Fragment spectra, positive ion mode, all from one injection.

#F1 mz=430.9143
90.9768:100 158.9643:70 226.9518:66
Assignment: Reads as salt cluster ion (C6H6O12Na7+). RT = 62 s

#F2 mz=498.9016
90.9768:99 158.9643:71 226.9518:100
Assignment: Reads as salt cluster ion (C7H3O10F6Na6+). RT = 63 s

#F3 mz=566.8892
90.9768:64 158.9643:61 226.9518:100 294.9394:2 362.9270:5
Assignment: Likely inorganic or metal-containing ion. RT = 63 s

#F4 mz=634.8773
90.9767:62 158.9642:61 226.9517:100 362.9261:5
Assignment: Likely inorganic or metal-containing ion. RT = 63 s

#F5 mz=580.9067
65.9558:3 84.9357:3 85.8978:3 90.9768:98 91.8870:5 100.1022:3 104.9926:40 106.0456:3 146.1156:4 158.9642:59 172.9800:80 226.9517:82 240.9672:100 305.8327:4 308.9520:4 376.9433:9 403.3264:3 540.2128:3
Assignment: Likely inorganic or metal-containing ion. RT = 64 s

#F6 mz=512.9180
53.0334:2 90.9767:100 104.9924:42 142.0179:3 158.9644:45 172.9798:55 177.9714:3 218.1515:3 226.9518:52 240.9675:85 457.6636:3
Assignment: Likely inorganic or metal-containing ion. RT = 64 s

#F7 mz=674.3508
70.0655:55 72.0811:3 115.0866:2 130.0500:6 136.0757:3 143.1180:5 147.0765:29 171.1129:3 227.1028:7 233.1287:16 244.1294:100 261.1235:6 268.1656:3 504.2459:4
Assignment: [M+H]+ of C32H47N7O9; a weak lead is CC(N)C(=O)NC(C(=O)N1CCCC1C(=O)NC(Cc1ccc(O)cc1)C(=O)N1CCCC1C(=O)NC(CCC(N)=O)C(=O)O)C(C)C or something close to it. Class: Carboxylic acids and derivatives. RT = 71 s.
Fragment ions: m/z 70.0655 C4H8N+ | m/z 130.0500 C5H8NO3+ | m/z 143.1180 C7H15N2O+ | m/z 147.0765 C5H11N2O3+ | m/z 227.1028 C10H15N2O4+ | m/z 233.1287 C13H17N2O2+ | m/z 244.1294 C10H18N3O4+ | m/z 261.1235 C14H17N2O3+ | m/z 504.2459 C24H34N5O7+
Ranked candidates for C32H47N7O9 [M+H]+: 34% CC(N)C(=O)NC(C(=O)N1CCCC1C(=O)NC(Cc1ccc(O)cc1)C(=O)N1CCCC1C(=O)NC(CCC(N)=O)C(=O)O)C(C)C | 66% other

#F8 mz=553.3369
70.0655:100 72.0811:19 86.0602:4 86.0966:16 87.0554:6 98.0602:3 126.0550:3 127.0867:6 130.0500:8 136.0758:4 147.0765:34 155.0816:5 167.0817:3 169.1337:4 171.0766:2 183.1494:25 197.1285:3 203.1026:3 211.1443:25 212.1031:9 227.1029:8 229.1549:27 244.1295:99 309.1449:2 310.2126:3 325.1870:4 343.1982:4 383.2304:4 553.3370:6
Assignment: [M+H]+ of C26H44N6O7; a weak lead is CC(C)CC(N)C(=O)N1CCCC1C(=O)NC(C(=O)N1CCCC1C(=O)NC(CCC(N)=O)C(=O)O)C(C)C or something close to it. RT = 71 s.
Fragment ions: m/z 70.0655 C4H8N+ | m/z 72.0811 C4H10N+ | m/z 86.0966 C5H12N+ | m/z 87.0554 C3H7N2O+ | m/z 127.0867 C6H11N2O+ | m/z 130.0500 C5H8NO3+ | m/z 147.0765 C5H11N2O3+ | m/z 155.0816 C7H11N2O2+ | m/z 169.1337 C9H17N2O+ | m/z 183.1494 C10H19N2O+ | m/z 211.1443 C11H19N2O2+ | m/z 212.1031 C9H14N3O3+ | m/z 227.1029 C10H15N2O4+ | m/z 229.1549 C11H21N2O3+ | m/z 244.1295 C10H18N3O4+ | m/z 343.1982 C15H27N4O5+ | m/z 553.3370 C26H45N6O7+ (precursor)
Ranked candidates for C26H44N6O7 [M+H]+: 33% CC(C)CC(N)C(=O)N1CCCC1C(=O)NC(C(=O)N1CCCC1C(=O)NC(CCC(N)=O)C(=O)O)C(C)C | 67% other

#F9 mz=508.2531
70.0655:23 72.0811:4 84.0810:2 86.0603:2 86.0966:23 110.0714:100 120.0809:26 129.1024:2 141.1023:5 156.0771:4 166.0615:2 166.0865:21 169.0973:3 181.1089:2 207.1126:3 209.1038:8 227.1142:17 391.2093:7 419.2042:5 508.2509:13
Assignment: Likely formula C22H33N7O7 ([M+H]+, ion C22H34N7O7+). This scan alone may not settle the call. RT = 72 s.
Fragment ions: m/z 70.0655 C4H8N+ | m/z 86.0966 C5H12N+ | m/z 110.0714 C5H8N3+ | m/z 120.0809 C8H10N+ | m/z 141.1023 C7H13N2O+ | m/z 166.0865 C9H12NO2+ | m/z 209.1038 C9H13N4O2+ | m/z 227.1142 C9H15N4O3+ | m/z 391.2093 C18H27N6O4+ | m/z 419.2042 C19H27N6O5+ | m/z 508.2509 C22H34N7O7+ (precursor)
Ranked candidates for C22H33N7O7 [M+H]+: 17% CCC(C)C(NC(=O)CNC(=O)C1CCC(=O)N1)C(=O)NC(Cc1cnc[nH]1)C(=O)NC(C)C(=O)O (in silico) | 83% other

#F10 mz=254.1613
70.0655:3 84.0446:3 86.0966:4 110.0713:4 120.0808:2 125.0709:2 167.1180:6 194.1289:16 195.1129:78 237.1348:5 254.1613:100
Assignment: [M+H]+ of C11H19N5O2; a weak lead is Verpacamide A, NC(N)=NCCCC1NC(=O)C2CCCN2C1=O or something close to it. Class: Carboxylic acids and derivatives. RT = 72 s.
Fragment ions: m/z 70.0655 C4H8N+ | m/z 84.0446 C4H6NO+ | m/z 86.0966 C5H12N+ | m/z 110.0713 C5H8N3+ | m/z 167.1180 C9H15N2O+ | m/z 194.1289 C10H16N3O+ | m/z 195.1129 C10H15N2O2+ | m/z 237.1348 C11H17N4O2+ | m/z 254.1613 C11H20N5O2+ (precursor)
Ranked candidates for C11H19N5O2 [M+H]+: 60% Verpacamide A, NC(N)=NCCCC1NC(=O)C2CCCN2C1=O | 40% other

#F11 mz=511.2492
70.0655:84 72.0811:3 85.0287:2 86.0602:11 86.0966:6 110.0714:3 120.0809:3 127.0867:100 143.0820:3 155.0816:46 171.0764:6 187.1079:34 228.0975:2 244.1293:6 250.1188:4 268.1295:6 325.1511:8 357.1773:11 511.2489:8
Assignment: [M+H]+ of C22H34N6O8; a weak lead is CC(NC(=O)C1CCCN1C(=O)CNC(=O)C1CC(O)CN1C(=O)C1CCCN1C(=O)CN)C(=O)O or something close to it. Class: Polypeptides. RT = 73 s.
Fragment ions: m/z 70.0655 C4H8N+ | m/z 86.0602 C4H8NO+ | m/z 86.0966 C5H12N+ | m/z 127.0867 C6H11N2O+ | m/z 155.0816 C7H11N2O2+ | m/z 171.0764 C7H11N2O3+ | m/z 187.1079 C8H15N2O3+ | m/z 244.1293 C10H18N3O4+ | m/z 250.1188 C12H16N3O3+ | m/z 268.1295 C12H18N3O4+ | m/z 325.1511 C14H21N4O5+ | m/z 357.1773 C15H25N4O6+ | m/z 511.2489 C22H35N6O8+ (precursor)
Ranked candidates for C22H34N6O8 [M+H]+: 65% CC(NC(=O)C1CCCN1C(=O)CNC(=O)C1CC(O)CN1C(=O)C1CCCN1C(=O)CN)C(=O)O | 35% other

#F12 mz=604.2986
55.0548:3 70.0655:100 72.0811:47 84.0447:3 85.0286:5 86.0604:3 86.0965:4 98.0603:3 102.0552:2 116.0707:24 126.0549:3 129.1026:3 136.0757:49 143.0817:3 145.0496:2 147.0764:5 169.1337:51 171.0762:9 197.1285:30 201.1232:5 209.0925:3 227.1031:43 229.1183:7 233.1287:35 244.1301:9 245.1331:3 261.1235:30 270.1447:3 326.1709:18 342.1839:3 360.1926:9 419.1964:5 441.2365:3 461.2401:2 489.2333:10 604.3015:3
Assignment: [M+H]+ of C29H41N5O9; a weak lead is beta-casochemotide-1, CC(C)C(NC(=O)C1CCCN1C(=O)C(N)Cc1ccc(O)cc1)C(=O)NC(CCC(=O)O)C(=O)N1CCCC1C(=O)O or something close to it. Class: Polypeptides. RT = 77 s.
Fragment ions: m/z 70.0655 C4H8N+ | m/z 72.0811 C4H10N+ | m/z 85.0286 C4H5O2+ | m/z 86.0965 C5H12N+ | m/z 116.0707 C5H10NO2+ | m/z 136.0757 C8H10NO+ | m/z 147.0764 C5H11N2O3+ | m/z 169.1337 C9H17N2O+ | m/z 171.0762 C7H11N2O3+ | m/z 197.1285 C10H17N2O2+ | m/z 201.1232 C9H17N2O3+ | m/z 227.1031 C10H15N2O4+ | m/z 229.1183 C10H17N2O4+ | m/z 233.1287 C13H17N2O2+ | m/z 244.1301 C10H18N3O4+ | m/z 261.1235 C14H17N2O3+ | m/z 326.1709 C15H24N3O5+ | m/z 360.1926 C19H26N3O4+ | m/z 489.2333 C24H33N4O7+ | m/z 604.3015 C29H42N5O9+ (precursor)
Ranked candidates for C29H41N5O9 [M+H]+: 45% beta-casochemotide-1, CC(C)C(NC(=O)C1CCCN1C(=O)C(N)Cc1ccc(O)cc1)C(=O)NC(CCC(=O)O)C(=O)N1CCCC1C(=O)O | 55% other

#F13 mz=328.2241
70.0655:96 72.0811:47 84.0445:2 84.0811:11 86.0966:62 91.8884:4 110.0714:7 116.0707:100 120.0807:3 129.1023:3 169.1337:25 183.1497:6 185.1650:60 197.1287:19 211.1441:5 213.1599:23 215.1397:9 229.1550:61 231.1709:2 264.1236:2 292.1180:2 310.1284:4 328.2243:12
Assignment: [M+H]+ of C16H29N3O4; a weak lead is Leu-Val-Pro, CC(C)CC(N)C(=O)NC(C(=O)N1CCCC1C(=O)O)C(C)C or something close to it. Class: Carboxylic acids and derivatives. RT = 79 s.
Fragment ions: m/z 70.0655 C4H8N+ | m/z 72.0811 C4H10N+ | m/z 84.0811 C5H10N+ | m/z 86.0966 C5H12N+ | m/z 110.0714 C5H8N3+ | m/z 116.0707 C5H10NO2+ | m/z 169.1337 C9H17N2O+ | m/z 183.1497 C10H19N2O+ | m/z 185.1650 C10H21N2O+ | m/z 197.1287 C10H17N2O2+ | m/z 211.1441 C11H19N2O2+ | m/z 213.1599 C11H21N2O2+ | m/z 215.1397 C10H19N2O3+ | m/z 229.1550 C11H21N2O3+ | m/z 328.2243 C16H30N3O4+ (precursor)
Ranked candidates for C16H29N3O4 [M+H]+: 14% Ile-Val-Pro, CCC(C)C(N)C(=O)NC(C(=O)N1CCCC1C(=O)O)C(C)C | 6% Leu-Val-Pro, CC(C)CC(N)C(=O)NC(C(=O)N1CCCC1C(=O)O)C(C)C | 6% Val-Ile-Pro, CCC(C)C(NC(=O)C(N)C(C)C)C(=O)N1CCCC1C(=O)O | 74% other

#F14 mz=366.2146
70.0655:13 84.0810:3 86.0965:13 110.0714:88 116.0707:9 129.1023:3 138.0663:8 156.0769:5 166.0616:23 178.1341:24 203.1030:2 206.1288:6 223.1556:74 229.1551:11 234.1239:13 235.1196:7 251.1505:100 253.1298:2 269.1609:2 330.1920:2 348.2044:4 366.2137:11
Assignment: Likely formula C17H27N5O4 ([M+H]+, ion C17H28N5O4+). Class: Carboxylic acids and derivatives. RT = 86 s.
Fragment ions: m/z 70.0655 C4H8N+ | m/z 86.0965 C5H12N+ | m/z 110.0714 C5H8N3+ | m/z 116.0707 C5H10NO2+ | m/z 138.0663 C6H8N3O+ | m/z 156.0769 C6H10N3O2+ | m/z 166.0616 C7H8N3O2+ | m/z 178.1341 C10H16N3+ | m/z 206.1288 C11H16N3O+ | m/z 223.1556 C11H19N4O+ | m/z 229.1551 C11H21N2O3+ | m/z 234.1239 C12H16N3O2+ | m/z 235.1196 C11H15N4O2+ | m/z 251.1505 C12H19N4O2+ | m/z 348.2044 C17H26N5O3+ | m/z 366.2137 C17H28N5O4+ (precursor)
Ranked candidates for C17H27N5O4 [M+H]+: 17% CCC(C)C(NC(=O)C(N)Cc1cnc[nH]1)C(=O)N1CCCC1C(=O)O | 16% CC(C)CC(NC(=O)C(N)Cc1cnc[nH]1)C(=O)N1CCCC1C(=O)O | 67% other

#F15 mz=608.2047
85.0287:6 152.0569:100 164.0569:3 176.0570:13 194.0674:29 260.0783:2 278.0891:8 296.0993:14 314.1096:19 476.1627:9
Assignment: Likely formula C22H33N5O15 ([M+H]+, ion C22H34N5O15+). RT = 86 s.
Fragment ions: m/z 85.0287 C4H5O2+ | m/z 152.0569 C5H6N5O+ | m/z 176.0570 C7H6N5O+ | m/z 194.0674 C7H8N5O2+ | m/z 278.0891 C11H12N5O4+ | m/z 296.0993 C11H14N5O5+ | m/z 314.1096 C11H16N5O6+ | m/z 476.1627 C17H26N5O11+

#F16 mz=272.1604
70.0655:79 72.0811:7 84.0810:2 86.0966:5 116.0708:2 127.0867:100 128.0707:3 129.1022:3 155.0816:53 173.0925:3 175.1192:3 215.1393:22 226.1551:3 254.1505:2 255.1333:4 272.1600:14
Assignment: [M+H]+ of C12H21N3O4; a weak lead is Gly-Pro-Val, CC(C)C(NC(=O)C1CCCN1C(=O)CN)C(=O)O or something close to it. Class: Polypeptides. RT = 89 s.
Fragment ions: m/z 70.0655 C4H8N+ | m/z 72.0811 C4H10N+ | m/z 86.0966 C5H12N+ | m/z 127.0867 C6H11N2O+ | m/z 155.0816 C7H11N2O2+ | m/z 215.1393 C10H19N2O3+ | m/z 272.1600 C12H22N3O4+ (precursor)
Ranked candidates for C12H21N3O4 [M+H]+: 68% Gly-Pro-Val, CC(C)C(NC(=O)C1CCCN1C(=O)CN)C(=O)O | 32% other

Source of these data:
Organism or sample type: Bacteroides thetaiotaomicron
Instrument: Q Exactive
Preparation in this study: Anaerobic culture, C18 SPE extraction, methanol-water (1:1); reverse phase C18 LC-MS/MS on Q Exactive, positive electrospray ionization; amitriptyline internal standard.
Run details: method: C18 reverse phase, positive mode, Q Exactive; extract: C18 SPE, methanol-water (1:1); strain: VPI-5482; treatment: Buns extract; time: 0 h; medium: PSB
Dataset: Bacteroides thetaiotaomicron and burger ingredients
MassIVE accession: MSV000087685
